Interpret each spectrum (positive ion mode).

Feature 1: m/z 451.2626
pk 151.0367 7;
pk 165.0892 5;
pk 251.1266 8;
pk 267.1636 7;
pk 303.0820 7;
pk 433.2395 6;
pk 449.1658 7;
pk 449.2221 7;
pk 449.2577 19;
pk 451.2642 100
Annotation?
No annotation. Eluted at 214 s.

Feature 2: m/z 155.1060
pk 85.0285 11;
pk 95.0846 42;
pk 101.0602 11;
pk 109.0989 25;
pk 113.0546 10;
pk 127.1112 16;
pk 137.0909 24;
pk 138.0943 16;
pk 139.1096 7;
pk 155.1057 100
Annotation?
The ion is C9H15O2+. A better scan would help confirm this. Eluted at 215 s.

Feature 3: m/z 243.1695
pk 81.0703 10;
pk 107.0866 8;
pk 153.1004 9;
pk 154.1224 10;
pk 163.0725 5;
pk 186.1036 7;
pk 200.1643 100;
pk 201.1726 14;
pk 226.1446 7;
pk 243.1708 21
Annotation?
Ion formula probably C12H23N2O3+. Eluted at 215 s.
Peaks: m/z 243.1708 C12H23N2O3+ precursor | m/z 200.1643 C11H22NO2+ (loss of HNCO) | m/z 154.1224 C9H16NO+ (loss of C3H7NO2) | m/z 153.1004 C8H13N2O+ (loss of C4H10O2) | m/z 81.0703 C6H9+
Chance of each structure for C12H22N2O3 [M+H]+: 2-formyl-4-methyl-6-morpholin-4-ylhexanamide, CC(CCN1CCOCC1)CC(C=O)C(N)=O: 9% | 2-acetyl-N-carbamoyl-2-ethyl-3-methylhexanamide, CCCC(C)C(CC)(C(C)=O)C(=O)NC(N)=O: 6% | [2-(piperidin-3-ylmethyl)oxan-4-yl] carbamate, NC(=O)OC1CCOC(CC2CCCNC2)C1: 4% | CNC(=O)C(CCCC1CCCC1)OC(N)=O: 3% | not listed: 78%

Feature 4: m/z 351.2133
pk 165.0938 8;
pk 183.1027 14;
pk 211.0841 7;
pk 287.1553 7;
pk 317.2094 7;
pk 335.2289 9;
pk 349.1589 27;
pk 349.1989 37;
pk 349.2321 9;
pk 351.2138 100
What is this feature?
Ion formula probably C20H31O5+. A better scan would help confirm this. Eluted at 215 s.

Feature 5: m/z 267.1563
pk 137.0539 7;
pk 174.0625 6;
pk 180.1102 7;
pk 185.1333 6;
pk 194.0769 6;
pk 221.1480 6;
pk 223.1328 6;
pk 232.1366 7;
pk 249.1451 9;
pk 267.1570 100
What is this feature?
The ion is C15H23O4+. A better scan would help confirm this. Eluted at 215 s.

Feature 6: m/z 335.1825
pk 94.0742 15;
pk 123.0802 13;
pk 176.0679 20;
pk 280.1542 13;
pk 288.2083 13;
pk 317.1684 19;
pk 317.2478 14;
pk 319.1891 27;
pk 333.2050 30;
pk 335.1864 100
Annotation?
Ion formula probably C19H27O5+. A better scan would help confirm this. Eluted at 215 s.

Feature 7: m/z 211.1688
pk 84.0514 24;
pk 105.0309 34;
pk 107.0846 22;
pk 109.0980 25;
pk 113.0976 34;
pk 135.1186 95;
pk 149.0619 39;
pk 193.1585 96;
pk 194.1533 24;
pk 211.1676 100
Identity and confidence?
Ion C13H23O2+, likely [M+H]+ of C13H22O2; structure open. Much of the strong signal is not assigned to this ion. Eluted at 216 s.

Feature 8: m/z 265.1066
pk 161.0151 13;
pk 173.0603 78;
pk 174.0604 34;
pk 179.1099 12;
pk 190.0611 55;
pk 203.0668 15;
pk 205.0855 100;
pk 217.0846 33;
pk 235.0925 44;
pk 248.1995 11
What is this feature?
The ion is C14H17O5+. A better scan would help confirm this. Eluted at 216 s.

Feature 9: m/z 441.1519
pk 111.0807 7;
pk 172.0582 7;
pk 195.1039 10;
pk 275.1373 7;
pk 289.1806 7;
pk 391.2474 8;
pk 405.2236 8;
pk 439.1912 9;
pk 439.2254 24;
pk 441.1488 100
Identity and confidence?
Ion formula probably C22H26NaO8+. A better scan would help confirm this. Eluted at 218 s.

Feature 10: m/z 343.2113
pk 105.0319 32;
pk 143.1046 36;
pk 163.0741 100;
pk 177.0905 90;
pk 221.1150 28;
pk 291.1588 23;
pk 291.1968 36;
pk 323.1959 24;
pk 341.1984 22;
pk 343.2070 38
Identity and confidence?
No confident match or formula. Eluted at 218 s.

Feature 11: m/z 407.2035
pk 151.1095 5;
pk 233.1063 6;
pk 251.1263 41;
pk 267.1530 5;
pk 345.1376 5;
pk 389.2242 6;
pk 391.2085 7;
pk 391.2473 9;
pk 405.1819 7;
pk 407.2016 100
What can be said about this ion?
Ion formula probably C22H31O7+. A better scan would help confirm this. Eluted at 218 s.

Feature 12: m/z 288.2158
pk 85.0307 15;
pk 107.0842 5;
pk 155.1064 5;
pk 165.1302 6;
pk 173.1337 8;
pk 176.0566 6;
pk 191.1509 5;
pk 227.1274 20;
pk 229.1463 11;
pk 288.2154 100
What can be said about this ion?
Ion formula probably C15H30NO4+. A better scan would help confirm this. Eluted at 221 s.

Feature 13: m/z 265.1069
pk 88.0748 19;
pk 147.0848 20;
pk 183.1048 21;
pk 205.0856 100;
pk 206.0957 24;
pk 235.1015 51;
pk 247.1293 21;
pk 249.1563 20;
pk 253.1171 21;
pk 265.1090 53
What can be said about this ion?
Ion formula probably C14H17O5+. Eluted at 221 s.

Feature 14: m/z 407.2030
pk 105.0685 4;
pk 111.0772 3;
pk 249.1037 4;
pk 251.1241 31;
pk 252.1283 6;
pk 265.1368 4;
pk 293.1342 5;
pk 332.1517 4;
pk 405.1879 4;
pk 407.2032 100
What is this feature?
Ion formula probably C22H31O7+. A better scan would help confirm this. Eluted at 221 s.

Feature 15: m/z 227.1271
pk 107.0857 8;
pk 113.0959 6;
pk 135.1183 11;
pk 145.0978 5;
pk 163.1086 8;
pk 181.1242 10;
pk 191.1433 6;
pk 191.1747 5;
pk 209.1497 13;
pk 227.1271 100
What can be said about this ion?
Ion C12H19O4+, likely [M+H]+ of C12H18O4; structure open. Eluted at 222 s.

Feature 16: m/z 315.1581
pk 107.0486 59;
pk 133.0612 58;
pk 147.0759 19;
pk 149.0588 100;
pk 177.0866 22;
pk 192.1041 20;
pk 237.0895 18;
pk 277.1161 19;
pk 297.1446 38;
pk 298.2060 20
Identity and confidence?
Ion C19H23O4+, likely [M+H]+ of C19H22O4; structure open. Much of the strong signal is not assigned to this ion. Eluted at 222 s.

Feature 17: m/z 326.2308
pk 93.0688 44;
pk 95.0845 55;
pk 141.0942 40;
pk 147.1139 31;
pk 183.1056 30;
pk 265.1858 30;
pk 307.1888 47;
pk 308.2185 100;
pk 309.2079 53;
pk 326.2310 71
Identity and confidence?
Ion formula probably C18H32NO4+. Eluted at 222 s.

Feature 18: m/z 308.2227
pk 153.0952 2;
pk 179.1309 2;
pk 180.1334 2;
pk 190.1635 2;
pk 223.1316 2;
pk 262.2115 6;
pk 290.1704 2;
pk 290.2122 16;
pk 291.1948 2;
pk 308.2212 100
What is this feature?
Ion C18H30NO3+, likely [M+H]+ of C18H29NO3; structure open. Eluted at 223 s.
Peaks: m/z 308.2212 C18H30NO3+ precursor | m/z 291.1948 C18H27O3+ (loss of NH3) | m/z 290.2122 C18H28NO2+ (loss of H2O) | m/z 223.1316 C13H19O3+ (loss of C5H11N)
Chance of each structure for C18H29NO3 [M+H]+: O=C(O)CC1(CN2CC3(CCCCC3)CC2=O)CCCCC1: 37% | not listed: 63%

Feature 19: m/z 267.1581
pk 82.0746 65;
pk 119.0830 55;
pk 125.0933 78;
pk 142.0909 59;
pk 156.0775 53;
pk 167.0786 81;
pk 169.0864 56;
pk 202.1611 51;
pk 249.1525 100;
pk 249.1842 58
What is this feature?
Not annotated. Eluted at 223 s.

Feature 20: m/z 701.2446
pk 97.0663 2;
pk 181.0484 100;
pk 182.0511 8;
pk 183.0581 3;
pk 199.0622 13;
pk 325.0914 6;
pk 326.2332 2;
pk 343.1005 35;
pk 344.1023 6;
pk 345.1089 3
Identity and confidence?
Ion formula probably C35H41O15+. Eluted at 224 s.
Peaks: m/z 343.1005 C15H19O9+ | m/z 325.0914 C15H17O8+ | m/z 181.0484 C9H9O4+

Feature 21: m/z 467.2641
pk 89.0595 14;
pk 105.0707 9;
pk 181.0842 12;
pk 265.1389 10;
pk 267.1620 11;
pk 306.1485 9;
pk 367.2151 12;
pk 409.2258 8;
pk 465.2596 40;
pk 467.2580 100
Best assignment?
Fragments with one fitting formula: 105.0707 C8H9+, 89.0595 C4H9O2+. Eluted at 224 s.

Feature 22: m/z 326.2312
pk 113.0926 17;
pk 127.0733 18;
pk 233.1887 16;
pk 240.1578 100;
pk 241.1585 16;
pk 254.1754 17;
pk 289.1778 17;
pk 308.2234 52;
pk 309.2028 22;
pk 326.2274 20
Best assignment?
Ion formula probably C18H32NO4+. Eluted at 225 s.
Peaks: m/z 326.2274 C18H32NO4+ precursor | m/z 309.2028 C18H29O4+ (loss of NH3) | m/z 254.1754 C14H24NO3+ (loss of C4H8O) | m/z 240.1578 C13H22NO3+ (loss of C5H10O) | m/z 233.1887 C16H25O+ (loss of C2H7NO3)

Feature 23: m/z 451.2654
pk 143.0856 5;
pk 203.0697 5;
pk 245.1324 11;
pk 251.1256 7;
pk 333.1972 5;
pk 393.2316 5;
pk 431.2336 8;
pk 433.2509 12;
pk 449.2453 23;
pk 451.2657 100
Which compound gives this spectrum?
Mass differences fit H2O to 433.2509. Fragments with one fitting formula: 143.0856 C11H11+. Candidate ion formulas, none certain: C24H39N2O4S+ (score 0.08, explains 79%). Eluted at 225 s.

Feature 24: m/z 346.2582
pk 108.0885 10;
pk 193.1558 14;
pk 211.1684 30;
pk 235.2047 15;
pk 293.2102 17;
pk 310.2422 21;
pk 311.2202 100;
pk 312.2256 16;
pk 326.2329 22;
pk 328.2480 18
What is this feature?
Ion formula probably C18H36NO5+. Eluted at 228 s.
Peaks: m/z 328.2480 C18H34NO4+ (loss of H2O) | m/z 311.2202 C18H31O4+ (loss of H2O + NH3) | m/z 293.2102 C18H29O3+ (loss of 2 H2O + NH3) | m/z 235.2047 C16H27O+ | m/z 211.1684 C13H23O2+

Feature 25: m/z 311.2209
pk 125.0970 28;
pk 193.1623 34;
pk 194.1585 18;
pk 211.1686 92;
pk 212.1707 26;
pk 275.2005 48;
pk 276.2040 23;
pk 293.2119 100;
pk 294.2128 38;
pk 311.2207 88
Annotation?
Ion C18H31O4+, likely [M+H]+ of C18H30O4; structure open. Eluted at 229 s.

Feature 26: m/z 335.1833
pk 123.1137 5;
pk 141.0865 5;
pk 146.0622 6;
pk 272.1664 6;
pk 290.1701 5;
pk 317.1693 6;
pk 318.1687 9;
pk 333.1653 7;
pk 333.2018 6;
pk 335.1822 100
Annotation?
Ion formula probably C17H28NaO5+. A better scan would help confirm this. Eluted at 230 s.

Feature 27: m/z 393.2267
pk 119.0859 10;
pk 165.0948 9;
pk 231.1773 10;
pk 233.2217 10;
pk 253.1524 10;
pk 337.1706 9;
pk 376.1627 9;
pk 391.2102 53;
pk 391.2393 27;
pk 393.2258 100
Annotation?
Ion formula probably C20H34NaO6+. A better scan would help confirm this. Eluted at 230 s.

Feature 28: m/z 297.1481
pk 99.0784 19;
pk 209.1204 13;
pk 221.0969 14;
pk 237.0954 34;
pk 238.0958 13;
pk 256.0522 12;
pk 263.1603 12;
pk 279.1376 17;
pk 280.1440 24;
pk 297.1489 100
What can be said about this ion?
The ion is C19H21O3+. Eluted at 230 s.

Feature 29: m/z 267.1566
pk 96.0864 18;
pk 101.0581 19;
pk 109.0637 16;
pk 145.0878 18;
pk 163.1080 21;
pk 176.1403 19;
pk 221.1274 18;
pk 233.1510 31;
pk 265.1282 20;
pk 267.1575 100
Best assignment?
The ion is C15H23O4+. A better scan would help confirm this. Much of the strong signal is not assigned to this ion. Eluted at 231 s.

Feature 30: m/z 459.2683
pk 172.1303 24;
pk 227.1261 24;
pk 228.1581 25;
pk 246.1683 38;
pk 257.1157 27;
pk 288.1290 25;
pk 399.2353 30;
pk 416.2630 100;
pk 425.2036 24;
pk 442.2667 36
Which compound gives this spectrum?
Mass differences fit HNCO to 416.2630. Eluted at 231 s.

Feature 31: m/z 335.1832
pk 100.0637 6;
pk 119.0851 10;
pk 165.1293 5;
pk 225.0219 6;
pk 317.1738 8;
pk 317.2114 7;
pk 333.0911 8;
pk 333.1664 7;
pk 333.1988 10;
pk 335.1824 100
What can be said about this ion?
Ion formula probably C17H28NaO5+. A better scan would help confirm this. Eluted at 232 s.

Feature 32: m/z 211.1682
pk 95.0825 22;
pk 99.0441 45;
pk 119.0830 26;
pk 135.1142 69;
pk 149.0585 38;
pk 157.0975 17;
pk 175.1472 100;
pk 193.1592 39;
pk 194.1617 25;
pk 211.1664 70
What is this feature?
Ion C13H23O2+, likely [M+H]+ of C13H22O2; structure open. Eluted at 235 s.

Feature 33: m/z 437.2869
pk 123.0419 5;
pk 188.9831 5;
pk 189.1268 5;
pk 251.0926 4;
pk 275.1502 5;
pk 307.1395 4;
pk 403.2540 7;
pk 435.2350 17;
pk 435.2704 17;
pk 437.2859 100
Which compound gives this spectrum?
No annotation. Eluted at 235 s.

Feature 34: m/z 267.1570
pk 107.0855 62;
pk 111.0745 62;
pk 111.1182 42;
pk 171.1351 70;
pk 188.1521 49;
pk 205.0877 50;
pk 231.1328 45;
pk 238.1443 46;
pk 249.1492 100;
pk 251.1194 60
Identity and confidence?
Fragments with one fitting formula: 107.0855 C8H11+. Eluted at 235 s.

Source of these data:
Organism: Homo sapiens
MS platform: maXis
Preparation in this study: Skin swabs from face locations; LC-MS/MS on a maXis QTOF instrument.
Treatment: Colgate facial cleanser
Time: day 1, 4 hours after first use
Material: facial skin swab
Study: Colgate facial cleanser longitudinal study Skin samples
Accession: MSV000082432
